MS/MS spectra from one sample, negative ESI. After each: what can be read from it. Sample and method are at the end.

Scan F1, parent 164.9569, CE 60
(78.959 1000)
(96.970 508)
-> Likely formula CH5O6P ([M+Na-2H]-, ion CH3NaO6P-). This ion alone may not settle the call. Confidence 0.75. Eluted at 5.3 min.
Peak formulas, by exact mass: 78.959 = O3P- (loss of CH3NaO3); 96.970 = H2O4P- (loss of CHNaO2)

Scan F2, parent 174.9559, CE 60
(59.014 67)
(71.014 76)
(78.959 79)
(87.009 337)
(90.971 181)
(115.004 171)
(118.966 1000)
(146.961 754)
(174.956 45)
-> Likely calcium adduct ion: CaC3H3O6-. Confidence 0.89. Eluted at 5.3 min.

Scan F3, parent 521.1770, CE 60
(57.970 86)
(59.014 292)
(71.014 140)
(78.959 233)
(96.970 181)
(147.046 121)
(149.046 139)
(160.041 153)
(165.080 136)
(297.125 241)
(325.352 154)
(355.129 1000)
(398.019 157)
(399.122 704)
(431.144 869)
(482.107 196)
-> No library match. Formula: undetermined. Small ions: 71.014 C3H3O2-, 59.014 C2H3O2-. Eluted at 5.3 min.

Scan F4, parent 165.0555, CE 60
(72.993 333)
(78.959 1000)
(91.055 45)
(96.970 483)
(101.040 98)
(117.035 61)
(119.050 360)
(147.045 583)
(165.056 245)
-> Composition C9H9O3-; not identified further. Eluted at 5.3 min.

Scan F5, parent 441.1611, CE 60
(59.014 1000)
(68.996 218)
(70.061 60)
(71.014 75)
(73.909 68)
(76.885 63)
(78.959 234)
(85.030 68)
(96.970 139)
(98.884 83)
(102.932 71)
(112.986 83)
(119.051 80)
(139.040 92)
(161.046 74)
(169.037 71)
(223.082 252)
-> Tentative composition C17H29O13-. Confidence 0.71. Eluted at 5.3 min.
Peak formulas, by exact mass: 59.014 = C2H3O2-; 71.014 = C3H3O2-; 85.030 = C4H5O2-; 119.051 = C8H7O-; 139.040 = C7H7O3-; 161.046 = C6H9O5-; 223.082 = C8H15O7-

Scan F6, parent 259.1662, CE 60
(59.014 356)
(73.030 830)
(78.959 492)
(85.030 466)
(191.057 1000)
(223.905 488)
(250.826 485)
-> Tentative composition C12H23N2O4-. Much of the strong signal is not assigned to this ion. Eluted at 5.4 min.

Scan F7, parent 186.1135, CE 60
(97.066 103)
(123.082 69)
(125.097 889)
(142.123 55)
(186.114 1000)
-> Tentatively 9-amino-9-oxononanoic acid, NC(=O)CCCCCCCC(=O)O (C9H17NO3, [M-H]-). Confidence 0.60. Eluted at 5.4 min.
Peak formulas, by exact mass: 97.066 = C6H9O- (loss of C3H7NO2); 123.082 = C8H11O- (loss of CH5NO2); 125.097 = C8H13O- (loss of CH3NO2); 142.123 = C8H16NO- (loss of CO2); 186.114 = C9H16NO3- precursor
Ranked candidates for C9H17NO3 [M-H]-: 60% 9-amino-9-oxononanoic acid, NC(=O)CCCCCCCC(=O)O; 4% 8-amino-2-methyl-8-oxooctanoic acid, CC(CCCCCC(N)=O)C(=O)O; 36% something else

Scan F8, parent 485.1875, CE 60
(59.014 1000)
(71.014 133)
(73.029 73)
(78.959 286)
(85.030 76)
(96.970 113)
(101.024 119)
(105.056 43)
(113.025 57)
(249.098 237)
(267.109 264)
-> Tentative composition C19H33O14-. Confidence 0.89. Eluted at 5.4 min.
Peak formulas, by exact mass: 59.014 = C2H3O2-; 71.014 = C3H3O2-; 73.029 = C3H5O2-; 85.030 = C4H5O2-; 101.024 = C4H5O3-; 105.056 = C4H9O3-; 113.025 = C5H5O3-; 249.098 = C10H17O7-; 267.109 = C10H19O8-

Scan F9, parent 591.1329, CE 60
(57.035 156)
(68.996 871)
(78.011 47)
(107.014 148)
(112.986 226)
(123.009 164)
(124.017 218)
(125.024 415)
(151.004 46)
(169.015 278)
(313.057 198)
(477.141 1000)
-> [M+CF3COO]- of C23H26O11; a weak lead is Lindleyin, CC(=O)CCc1ccc(OC2OC(COC(=O)c3cc(O)c(O)c(O)c3)C(O)C(O)C2O)cc1 or something close to it. This ion alone may not settle the call. Confidence 0.51. Eluted at 5.4 min.
Peak formulas, by exact mass: 57.035 = C3H5O-; 68.996 = CF3-; 112.986 = C2F3O2-; 124.017 = C6H4O3-•; 125.024 = C6H5O3-; 169.015 = C7H5O5-; 313.057 = C13H13O9-

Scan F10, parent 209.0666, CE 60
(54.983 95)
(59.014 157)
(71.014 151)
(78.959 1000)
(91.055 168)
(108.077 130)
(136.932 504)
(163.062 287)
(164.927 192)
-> Composition C7H13O7-; not identified further. Much of the strong signal is not assigned to this ion. Eluted at 5.4 min.

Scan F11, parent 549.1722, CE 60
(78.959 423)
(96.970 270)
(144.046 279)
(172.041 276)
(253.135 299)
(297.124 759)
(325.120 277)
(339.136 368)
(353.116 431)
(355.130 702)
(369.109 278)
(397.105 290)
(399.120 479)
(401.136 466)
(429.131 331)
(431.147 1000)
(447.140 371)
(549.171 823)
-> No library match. Formula: undetermined. Mass differences fit C6H12O6 to 369.109. Eluted at 5.4 min.

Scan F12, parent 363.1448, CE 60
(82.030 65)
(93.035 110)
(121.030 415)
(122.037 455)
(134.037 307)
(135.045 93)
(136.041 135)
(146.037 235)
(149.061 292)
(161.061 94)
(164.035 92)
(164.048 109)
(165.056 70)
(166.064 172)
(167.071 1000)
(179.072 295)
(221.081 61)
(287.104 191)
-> [M-H]- of C19H24O7, probably COc1cc(C(O)C(CO)Oc2ccc(CCCO)cc2O)ccc1O. Confidence 0.72. Eluted at 5.5 min.
Peak formulas, by exact mass: 93.035 = C6H5O-; 121.030 = C7H5O2-; 122.037 = C7H6O2-•; 134.037 = C8H6O2-•; 135.045 = C8H7O2-; 146.037 = C9H6O2-•; 149.061 = C9H9O2-; 161.061 = C10H9O2-; 164.048 = C9H8O3-•; 165.056 = C9H9O3-; 166.064 = C9H10O3-•; 167.071 = C9H11O3-; 179.072 = C10H11O3-; 221.081 = C12H13O4-
Ranked candidates for C19H24O7 [M-H]-: 72% COc1cc(C(O)C(CO)Oc2ccc(CCCO)cc2O)ccc1O; 28% something else

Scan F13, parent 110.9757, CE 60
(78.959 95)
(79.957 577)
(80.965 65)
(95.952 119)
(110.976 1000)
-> [M-H]- of CH4O4S, probably Methyl bisulfate, COS(=O)(=O)O. Class: Organic sulfuric acids and derivatives. Confidence 0.81. Eluted at 5.5 min.
Peak formulas, by exact mass: 80.965 = HO3S- (loss of CH2O); 110.976 = CH3O4S- precursor
Ranked candidates for CH4O4S [M-H]-: 81% Methyl bisulfate, COS(=O)(=O)O; 19% something else

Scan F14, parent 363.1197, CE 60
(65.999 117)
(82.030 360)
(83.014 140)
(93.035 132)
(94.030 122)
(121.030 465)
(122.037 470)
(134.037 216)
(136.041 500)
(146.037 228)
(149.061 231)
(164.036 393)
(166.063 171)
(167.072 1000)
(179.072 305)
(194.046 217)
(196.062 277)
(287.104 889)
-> Likely formula C17H20N2O7 ([M-H]-, ion C17H19N2O7-). This scan alone may not settle the call. Confidence 0.87. Eluted at 5.5 min.
Peak formulas, by exact mass: 65.999 = C3NO-; 82.030 = C4H4NO-; 83.014 = C4H3O2-; 93.035 = C6H5O-; 94.030 = C5H4NO-; 121.030 = C7H5O2-; 122.037 = C7H6O2-•; 134.037 = C8H6O2-•; 136.041 = C7H6NO2-; 146.037 = C9H6O2-•; 149.061 = C9H9O2-; 164.036 = C8H6NO3-; 166.063 = C9H10O3-•; 167.072 = C9H11O3-; 179.072 = C10H11O3-; 194.046 = C9H8NO4-; 196.062 = C9H10NO4-; 287.104 = C15H15N2O4- (loss of C2H4O3)

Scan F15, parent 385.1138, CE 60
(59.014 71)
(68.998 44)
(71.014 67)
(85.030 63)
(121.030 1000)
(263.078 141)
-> [M-H]- of C17H22O10; a weak lead is COC1C(C(=O)O)OC(OCC(O)COC(=O)c2ccccc2)C(O)C1O or something close to it. Class: Organooxygen compounds. Confidence 0.52. Eluted at 5.5 min.
Peak formulas, by exact mass: 59.014 = C2H3O2-; 68.998 = C3HO2-; 71.014 = C3H3O2-; 85.030 = C4H5O2-; 121.030 = C7H5O2-; 263.078 = C10H15O8-

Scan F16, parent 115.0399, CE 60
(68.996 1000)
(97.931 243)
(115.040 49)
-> Tentative composition C5H7O3-. Much of the strong signal is not assigned to this ion. Eluted at 5.5 min.

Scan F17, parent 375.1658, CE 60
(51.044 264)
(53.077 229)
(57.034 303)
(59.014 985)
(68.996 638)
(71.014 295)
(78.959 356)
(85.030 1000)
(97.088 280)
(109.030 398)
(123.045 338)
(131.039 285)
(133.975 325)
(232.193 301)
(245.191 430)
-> Tentative composition C17H27O9-. Confidence 0.61. Eluted at 5.5 min.
Peak formulas, by exact mass: 57.034 = C3H5O-; 59.014 = C2H3O2-; 71.014 = C3H3O2-; 85.030 = C4H5O2-; 109.030 = C6H5O2-; 123.045 = C7H7O2-

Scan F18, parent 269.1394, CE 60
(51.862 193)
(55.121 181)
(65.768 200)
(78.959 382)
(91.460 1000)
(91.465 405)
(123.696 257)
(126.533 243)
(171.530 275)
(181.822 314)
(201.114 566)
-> Tentative composition C14H21O5-. This scan alone may not settle the call. Much of the strong signal is not assigned to this ion. Eluted at 5.6 min.

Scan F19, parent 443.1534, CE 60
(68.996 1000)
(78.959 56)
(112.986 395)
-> Tentative composition C18H28NaO11-. This ion alone may not settle the call. Confidence 0.55. Eluted at 5.6 min.
Peak formulas, by exact mass: 68.996 = CH2NaO2-; 112.986 = C2H2NaO4-

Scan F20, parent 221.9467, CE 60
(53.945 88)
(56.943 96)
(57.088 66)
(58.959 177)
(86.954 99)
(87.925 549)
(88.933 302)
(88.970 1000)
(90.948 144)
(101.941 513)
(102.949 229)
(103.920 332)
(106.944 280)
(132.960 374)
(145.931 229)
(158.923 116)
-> Likely inorganic or metal-containing ion. Confidence 0.80. Eluted at 5.6 min.

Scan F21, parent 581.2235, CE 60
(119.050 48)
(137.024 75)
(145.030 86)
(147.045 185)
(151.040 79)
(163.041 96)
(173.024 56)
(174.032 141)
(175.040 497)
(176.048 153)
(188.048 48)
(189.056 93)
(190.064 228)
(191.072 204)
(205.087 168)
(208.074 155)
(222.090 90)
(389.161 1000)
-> [M-H]- of C28H38O13; a weak lead is Tortoside B (Manglieside E), COc1cc(C2OCC(Cc3cc(OC)c(OC4OC(CO)C(O)C(O)C4O)c(OC)c3)C2CO)cc(OC)c1O or something close to it. Confidence 0.51. Eluted at 5.6 min.
Peak formulas, by exact mass: 119.050 = C8H7O-; 137.024 = C7H5O3-; 145.030 = C9H5O2-; 147.045 = C9H7O2-; 151.040 = C8H7O3-; 163.041 = C9H7O3-; 174.032 = C10H6O3-•; 175.040 = C10H7O3-; 176.048 = C10H8O3-•; 189.056 = C11H9O3-; 190.064 = C11H10O3-•; 191.072 = C11H11O3-; 205.087 = C12H13O3-; 208.074 = C11H12O4-•; 389.161 = C21H25O7-

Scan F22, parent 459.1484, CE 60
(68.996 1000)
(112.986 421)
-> Tentative composition C18H28NaO12-. This ion alone may not settle the call. Confidence 0.87. Eluted at 5.7 min.
Peak formulas, by exact mass: 68.996 = CH2NaO2-; 112.986 = C2H2NaO4-

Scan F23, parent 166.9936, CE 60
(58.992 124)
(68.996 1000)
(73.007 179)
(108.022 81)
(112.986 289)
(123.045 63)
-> [M-H]- of C3H2F6O, probably Hexafluoro-2-propanol, OC(C(F)(F)F)C(F)(F)F. Confidence 0.72. Eluted at 5.7 min.
Peak formulas, by exact mass: 68.996 = CF3- (loss of C2HF3O)
Ranked candidates for C3H2F6O [M-H]-: 72% Hexafluoro-2-propanol, OC(C(F)(F)F)C(F)(F)F; 28% something else

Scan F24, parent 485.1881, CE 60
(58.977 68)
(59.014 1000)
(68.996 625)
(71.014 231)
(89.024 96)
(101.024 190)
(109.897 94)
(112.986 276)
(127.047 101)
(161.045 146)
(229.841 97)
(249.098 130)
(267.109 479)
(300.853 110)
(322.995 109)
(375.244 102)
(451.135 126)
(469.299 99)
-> Tentative composition C19H33O14-. This ion alone may not settle the call. Confidence 0.88. Eluted at 5.7 min.
Peak formulas, by exact mass: 59.014 = C2H3O2-; 71.014 = C3H3O2-; 89.024 = C3H5O3-; 101.024 = C4H5O3-; 161.045 = C6H9O5-; 249.098 = C10H17O7-; 267.109 = C10H19O8-

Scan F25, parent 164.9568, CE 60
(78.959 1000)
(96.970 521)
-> [M+Na-2H]- of CH5O6P; a weak lead is dihydroxymethyl dihydrogen phosphate, O=P(O)(O)OC(O)O or something close to it. This ion alone may not settle the call. Confidence 0.50. Eluted at 5.7 min.
Peak formulas, by exact mass: 78.959 = O3P- (loss of CH3NaO3); 96.970 = H2O4P- (loss of CHNaO2)

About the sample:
Organism or sample type: Quercus ilex
Acquired on: Thermo Q Exactive Orbitrap
Study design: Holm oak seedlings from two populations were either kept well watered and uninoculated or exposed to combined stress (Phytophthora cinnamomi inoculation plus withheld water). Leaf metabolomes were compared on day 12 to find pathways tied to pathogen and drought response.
Sample: material: leaf; method: negative mode; time: day 12; treatment: combined stress (P. cinnamomi inoculation plus drought); chromatography: Reversed phase; ACQUITY UPLC BEH C18 (100 x 2.1mm,1.7um)
Title: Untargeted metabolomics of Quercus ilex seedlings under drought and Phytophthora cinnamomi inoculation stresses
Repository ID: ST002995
